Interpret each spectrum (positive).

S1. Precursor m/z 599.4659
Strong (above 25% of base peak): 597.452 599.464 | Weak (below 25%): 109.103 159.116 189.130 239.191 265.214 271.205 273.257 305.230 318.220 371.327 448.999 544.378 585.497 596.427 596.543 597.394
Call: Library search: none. Tentative formulas, best first: C38H63O5+ (49% of fragment height). Fragments with one fitting formula: 159.116 C12H15+. Retention 766 s.

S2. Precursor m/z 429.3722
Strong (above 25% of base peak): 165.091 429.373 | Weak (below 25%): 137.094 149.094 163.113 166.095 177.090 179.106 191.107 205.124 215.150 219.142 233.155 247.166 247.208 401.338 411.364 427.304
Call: Composition C29H49O2+; not identified further. This scan alone may not settle the call. Confidence 0.97. Retention 767 s.
Assigned peaks: 429.373 C29H49O2+ precursor; 401.338 C27H45O2+ (C2H4 lost); 191.107 C12H15O2+; 179.106 C11H15O2+; 177.090 C11H13O2+; 165.091 C10H13O2+; 149.094 C10H13O+

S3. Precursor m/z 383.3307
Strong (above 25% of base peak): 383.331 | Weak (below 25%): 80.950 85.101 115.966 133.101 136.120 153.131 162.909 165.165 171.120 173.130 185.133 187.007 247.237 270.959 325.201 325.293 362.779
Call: Ion formula probably C27H43O+. Retention 768 s.

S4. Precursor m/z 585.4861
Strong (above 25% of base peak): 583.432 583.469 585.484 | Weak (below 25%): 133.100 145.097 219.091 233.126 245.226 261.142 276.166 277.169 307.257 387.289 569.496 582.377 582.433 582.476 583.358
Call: Ion formula probably C38H65O4+. This scan alone may not settle the call. Retention 769 s.

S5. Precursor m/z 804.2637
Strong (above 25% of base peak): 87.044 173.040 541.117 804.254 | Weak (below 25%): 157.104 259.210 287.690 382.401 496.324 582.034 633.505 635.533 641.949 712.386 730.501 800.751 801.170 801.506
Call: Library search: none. No confident formula. Fragments with one fitting formula: 87.044 C4H7O2+. Retention 770 s.

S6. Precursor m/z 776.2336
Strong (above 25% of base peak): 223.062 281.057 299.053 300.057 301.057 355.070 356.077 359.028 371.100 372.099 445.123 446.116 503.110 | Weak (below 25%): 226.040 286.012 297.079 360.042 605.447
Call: Reads as siloxane background ion. This scan alone may not settle the call. Confidence 0.93. Retention 771 s.

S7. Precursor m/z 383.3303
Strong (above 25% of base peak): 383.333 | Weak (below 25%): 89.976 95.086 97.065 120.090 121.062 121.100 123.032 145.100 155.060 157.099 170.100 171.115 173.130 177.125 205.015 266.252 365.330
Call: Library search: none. No confident formula. Fragments with one fitting formula: 97.065 C6H9O+, 95.086 C7H11+. Retention 772 s.

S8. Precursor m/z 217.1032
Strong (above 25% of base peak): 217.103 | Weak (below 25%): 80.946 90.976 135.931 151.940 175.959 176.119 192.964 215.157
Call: Reads as inorganic or metal-containing ion. This scan alone may not settle the call. Confidence 0.69. Retention 776 s.

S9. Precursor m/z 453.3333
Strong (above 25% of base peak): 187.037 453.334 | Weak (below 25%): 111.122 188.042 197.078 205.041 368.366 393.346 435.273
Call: Ion formula probably C30H45O3+. This scan alone may not settle the call. Confidence 0.70. Retention 777 s.
Assigned peaks: 453.334 C30H45O3+ precursor; 187.037 C11H7O3+

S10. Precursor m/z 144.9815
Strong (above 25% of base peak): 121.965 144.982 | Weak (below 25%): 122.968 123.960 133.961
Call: Reads as inorganic or metal-containing ion. Confidence 0.80. Retention 777 s.

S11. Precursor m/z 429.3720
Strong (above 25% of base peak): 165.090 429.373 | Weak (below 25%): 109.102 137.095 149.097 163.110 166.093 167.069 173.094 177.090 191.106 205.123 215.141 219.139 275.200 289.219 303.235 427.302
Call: C29H49O2+; most likely C29H48O2 as [M+H]+. No structure assigned. Likely class: Prenol lipids. Confidence 0.70. Retention 778 s.
Assigned peaks: 429.373 C29H49O2+ precursor; 275.200 C18H27O2+; 215.141 C15H19O+; 205.123 C13H17O2+; 191.106 C12H15O2+; 177.090 C11H13O2+; 173.094 C12H13O+; 165.090 C10H13O2+; 163.110 C11H15O+; 137.095 C9H13O+
Structure candidates for C29H48O2 [M+H]+, most likely first: C=C(C)CCCC(C)CCCC(C)CCCC1(C)CCc2c(C)c(O)c(C)c(C)c2O1 0.30; C=C(C)C(CCC(C)CCCC(C)C)CCC1(C)CCc2c(C)c(O)c(C)c(C)c2O1 0.03; not listed 0.67

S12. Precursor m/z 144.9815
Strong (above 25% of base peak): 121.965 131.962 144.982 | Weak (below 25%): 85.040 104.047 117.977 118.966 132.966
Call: Reads as inorganic or metal-containing ion. Confidence 0.80. Retention 778 s.

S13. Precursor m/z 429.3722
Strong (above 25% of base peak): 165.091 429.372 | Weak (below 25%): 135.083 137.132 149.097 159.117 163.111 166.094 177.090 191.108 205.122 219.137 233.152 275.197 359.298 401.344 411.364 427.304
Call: C29H49O2+; most likely C29H48O2 as [M+H]+. No structure assigned. Confidence 0.72. Retention 779 s.
Assigned peaks: 429.372 C29H49O2+ precursor; 233.152 C15H21O2+; 219.137 C14H19O2+; 205.122 C13H17O2+; 177.090 C11H13O2+; 165.091 C10H13O2+; 163.111 C11H15O+; 159.117 C12H15+; 137.132 C10H17+
Structure candidates for C29H48O2 [M+H]+, most likely first: Cc1c(C)c2c(c(C)c1O)C=CC(C)(CCCC(C)CCCC(C)CCCC(C)C)O2 0.30; C=C(C)C(CCC(C)CCCC(C)C)CCC1(C)CCc2c(C)c(O)c(C)c(C)c2O1 0.05; not listed 0.65

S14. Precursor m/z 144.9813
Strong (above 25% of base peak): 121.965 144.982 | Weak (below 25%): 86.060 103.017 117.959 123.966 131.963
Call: Reads as inorganic or metal-containing ion. Confidence 0.80. Retention 779 s.

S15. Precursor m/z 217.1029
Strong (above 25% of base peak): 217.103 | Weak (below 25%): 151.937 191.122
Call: Reads as inorganic or metal-containing ion. This scan alone may not settle the call. Confidence 0.61. Retention 779 s.

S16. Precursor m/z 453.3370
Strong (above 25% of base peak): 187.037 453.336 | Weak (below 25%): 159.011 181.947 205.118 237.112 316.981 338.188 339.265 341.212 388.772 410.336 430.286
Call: Ion formula probably C30H45O3+. This scan alone may not settle the call. Retention 779 s.

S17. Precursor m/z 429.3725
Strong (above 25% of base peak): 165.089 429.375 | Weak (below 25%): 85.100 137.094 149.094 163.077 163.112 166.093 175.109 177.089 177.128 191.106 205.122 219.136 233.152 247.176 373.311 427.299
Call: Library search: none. Tentative formulas, best first: C29H49O2+ (69% of fragment height). Under C29H49O2+: assigned ions: 373.311 C25H41O2+, 233.152 C15H21O2+, 219.136 C14H19O2+, 205.122 C13H17O2+, 191.106 C12H15O2+, 177.128 C12H17O+, 177.089 C11H13O2+, 165.089 C10H13O2+, 163.112 C11H15O+, 137.094 C9H13O+, 85.100 C6H13+. Retention 781 s.

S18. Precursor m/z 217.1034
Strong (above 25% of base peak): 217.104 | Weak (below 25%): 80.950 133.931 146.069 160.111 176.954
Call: Reads as inorganic or metal-containing ion. This scan alone may not settle the call. Confidence 0.66. Retention 781 s.

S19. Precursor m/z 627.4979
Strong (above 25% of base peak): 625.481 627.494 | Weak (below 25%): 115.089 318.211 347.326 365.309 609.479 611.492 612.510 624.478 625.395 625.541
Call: Ion formula probably C40H67O5+. This scan alone may not settle the call. Retention 783 s.

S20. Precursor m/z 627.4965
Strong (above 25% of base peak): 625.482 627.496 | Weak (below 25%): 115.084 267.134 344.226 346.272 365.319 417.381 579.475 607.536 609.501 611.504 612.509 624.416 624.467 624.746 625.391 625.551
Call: Ion formula probably C40H67O5+. This scan alone may not settle the call. Retention 785 s.

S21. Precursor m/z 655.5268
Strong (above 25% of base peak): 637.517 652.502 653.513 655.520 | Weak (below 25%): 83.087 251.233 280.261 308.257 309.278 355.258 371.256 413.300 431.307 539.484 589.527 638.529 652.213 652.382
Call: Composition C37H71N2O7+; not identified further. This scan alone may not settle the call. Retention 790 s.

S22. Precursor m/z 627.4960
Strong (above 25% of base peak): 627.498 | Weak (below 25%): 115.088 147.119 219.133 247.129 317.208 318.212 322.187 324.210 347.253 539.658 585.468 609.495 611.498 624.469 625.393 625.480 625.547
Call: Ion formula probably C40H67O5+. This scan alone may not settle the call. Retention 793 s.

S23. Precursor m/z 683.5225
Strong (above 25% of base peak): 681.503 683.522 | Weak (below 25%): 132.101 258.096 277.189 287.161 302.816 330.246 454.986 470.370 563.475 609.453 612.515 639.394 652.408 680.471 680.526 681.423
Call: Ion formula probably C43H71O6+. This scan alone may not settle the call. Retention 796 s.

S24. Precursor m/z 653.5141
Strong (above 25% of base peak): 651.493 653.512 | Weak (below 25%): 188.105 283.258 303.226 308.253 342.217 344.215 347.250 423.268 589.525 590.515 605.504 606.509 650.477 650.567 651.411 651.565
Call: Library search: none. No confident formula. Retention 797 s.

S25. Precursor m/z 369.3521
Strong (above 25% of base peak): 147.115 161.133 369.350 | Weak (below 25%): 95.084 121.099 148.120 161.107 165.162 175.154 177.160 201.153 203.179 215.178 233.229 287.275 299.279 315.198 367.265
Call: Ion formula probably C27H45+. Retention 797 s.

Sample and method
Organism or sample type: Mus musculus
Instrument: maXis
Sample: time: 11 months; genotype: wild type; method: reverse phase C18, ESI positive, maXis Impact HD; treatment: high-fat diet; health: NASH, obesity, HCC; material: feces; antibiotics: none; strain: C57Bl/6; extract: ethanol-water (9:1)
Dataset: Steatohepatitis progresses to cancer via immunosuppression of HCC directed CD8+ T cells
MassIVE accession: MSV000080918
